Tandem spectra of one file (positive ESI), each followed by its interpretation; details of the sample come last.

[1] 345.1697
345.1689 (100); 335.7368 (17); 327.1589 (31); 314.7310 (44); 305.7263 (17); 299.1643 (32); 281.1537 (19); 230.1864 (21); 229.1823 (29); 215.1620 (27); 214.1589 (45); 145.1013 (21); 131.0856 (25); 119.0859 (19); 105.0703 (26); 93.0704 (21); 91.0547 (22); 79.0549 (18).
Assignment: Composition C20H25O5+; not identified further. Observed at 457 s.
Peak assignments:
79.0549 C6H7+
91.0547 C7H7+
93.0704 C7H9+
105.0703 C8H9+
119.0859 C9H11+
131.0856 C10H11+
281.1537 C19H21O2+ (loss of CH2O2 + H2O)
299.1643 C19H23O3+ (loss of CH2O2)
327.1589 C20H23O4+ (loss of H2O)
345.1689 C20H25O5+ (precursor)

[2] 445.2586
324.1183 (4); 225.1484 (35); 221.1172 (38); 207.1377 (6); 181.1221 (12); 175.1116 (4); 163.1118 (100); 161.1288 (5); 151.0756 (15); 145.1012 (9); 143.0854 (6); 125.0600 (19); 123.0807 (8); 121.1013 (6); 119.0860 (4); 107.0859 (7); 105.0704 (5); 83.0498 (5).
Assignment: Ion formula probably C26H37O6+. Observed at 457 s.
Peak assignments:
83.0498 C5H7O+
105.0704 C8H9+
107.0859 C8H11+
119.0860 C9H11+
123.0807 C8H11O+
125.0600 C7H9O2+
143.0854 C11H11+
151.0756 C9H11O2+
163.1118 C11H15O+
175.1116 C12H15O+
181.1221 C11H17O2+
207.1377 C13H19O2+
221.1172 C13H17O3+
225.1484 C13H21O3+

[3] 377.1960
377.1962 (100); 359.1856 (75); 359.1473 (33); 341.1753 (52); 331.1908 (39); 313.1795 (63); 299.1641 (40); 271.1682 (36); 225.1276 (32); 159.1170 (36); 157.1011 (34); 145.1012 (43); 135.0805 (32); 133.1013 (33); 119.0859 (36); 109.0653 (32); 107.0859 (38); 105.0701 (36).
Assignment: Ion C21H29O6+, likely [M+H]+ of C21H28O6; structure open. Observed at 458 s.
Peak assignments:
105.0701 C8H9+
107.0859 C8H11+
109.0653 C7H9O+
119.0859 C9H11+
135.0805 C9H11O+
225.1276 C16H17O+
299.1641 C19H23O3+ (loss of C2H6O3)
313.1795 C20H25O3+ (loss of CH2O2 + H2O)
331.1908 C20H27O4+ (loss of CH2O2)
341.1753 C21H25O4+ (loss of 2 H2O)
359.1856 C21H27O5+ (loss of H2O)
377.1962 C21H29O6+ (precursor)

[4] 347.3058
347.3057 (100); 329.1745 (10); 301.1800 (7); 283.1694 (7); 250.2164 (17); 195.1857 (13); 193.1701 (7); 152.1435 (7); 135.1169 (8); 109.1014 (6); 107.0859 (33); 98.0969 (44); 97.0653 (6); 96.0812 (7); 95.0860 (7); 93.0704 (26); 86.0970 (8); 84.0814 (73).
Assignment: Ranked ion formulas (unconfirmed): C22H39N2O+ (score 0.68, explains 88%). If right, neutral C22H38N2O, [M+H]+. Assuming C22H39N2O+: assigned ions: 250.2164 C16H28NO+, 195.1857 C12H23N2+, 193.1701 C12H21N2+, 152.1435 C10H18N+, 135.1169 C10H15+, 109.1014 C8H13+, 107.0859 C8H11+, 98.0969 C6H12N+, 97.0653 C6H9O+, 96.0812 C6H10N+, 95.0860 C7H11+, 93.0704 C7H9+, 86.0970 C5H12N+, 84.0814 C5H10N+. Observed at 459 s.

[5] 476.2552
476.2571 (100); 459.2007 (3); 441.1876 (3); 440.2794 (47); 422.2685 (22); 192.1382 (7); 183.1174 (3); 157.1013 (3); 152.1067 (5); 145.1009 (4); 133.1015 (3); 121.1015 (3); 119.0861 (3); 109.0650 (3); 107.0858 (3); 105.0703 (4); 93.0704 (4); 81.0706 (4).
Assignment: Neutral losses: HCl to 440.2794. Low-mass fragments fit 119.0861 C9H11+, 109.0650 C7H9O+, 107.0858 C8H11+, 105.0703 C8H9+, 93.0704 C7H9+. Observed at 459 s.

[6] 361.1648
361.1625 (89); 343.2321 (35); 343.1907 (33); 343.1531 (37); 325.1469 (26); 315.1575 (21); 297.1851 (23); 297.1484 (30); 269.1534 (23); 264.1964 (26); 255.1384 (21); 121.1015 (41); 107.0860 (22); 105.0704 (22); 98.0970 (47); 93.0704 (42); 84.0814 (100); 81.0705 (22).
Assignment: Neutral losses: CH2O2 + H2O to 297.1484. Low-mass fragments fit 107.0860 C8H11+, 105.0704 C8H9+, 98.0970 C6H12N+, 93.0704 C7H9+, 84.0814 C5H10N+, 81.0705 C6H9+. Often a marker: 84.0814 (lysine or pipecolate immonium); isomers are possible. Observed at 459 s.

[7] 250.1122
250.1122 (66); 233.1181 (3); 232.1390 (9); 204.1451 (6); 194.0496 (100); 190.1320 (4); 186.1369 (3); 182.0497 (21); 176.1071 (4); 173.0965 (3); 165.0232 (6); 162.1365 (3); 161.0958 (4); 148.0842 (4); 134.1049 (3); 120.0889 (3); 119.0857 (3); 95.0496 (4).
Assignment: Ion formula probably C11H16N5S+. Observed at 460 s.
Structure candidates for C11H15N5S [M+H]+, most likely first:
N-(3-methylbut-2-enyl)-2-methylsulfanyl-7H-purin-6-amine, CSc1nc(NCC=C(C)C)c2[nH]cnc2n1 (31%)
other (69%)
Peak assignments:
165.0232 C6H5N4S+ (loss of C5H11N)
182.0497 C6H8N5S+ (loss of C5H8)
194.0496 C7H8N5S+ (loss of C4H8)
250.1122 C11H16N5S+ (precursor)

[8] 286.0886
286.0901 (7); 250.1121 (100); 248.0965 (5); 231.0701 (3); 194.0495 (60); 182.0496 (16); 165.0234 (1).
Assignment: Ion C11H17ClN5S+, likely [M+H]+ of C11H16ClN5S; structure open. Observed at 460 s.
Peak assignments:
182.0496 C6H8N5S+
194.0495 C7H8N5S+ (loss of C4H9Cl)
250.1121 C11H16N5S+ (loss of HCl)
286.0901 C11H17ClN5S+ (precursor)

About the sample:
Source given for the study: environmental samples
Instrument: Q Exactive
Preparation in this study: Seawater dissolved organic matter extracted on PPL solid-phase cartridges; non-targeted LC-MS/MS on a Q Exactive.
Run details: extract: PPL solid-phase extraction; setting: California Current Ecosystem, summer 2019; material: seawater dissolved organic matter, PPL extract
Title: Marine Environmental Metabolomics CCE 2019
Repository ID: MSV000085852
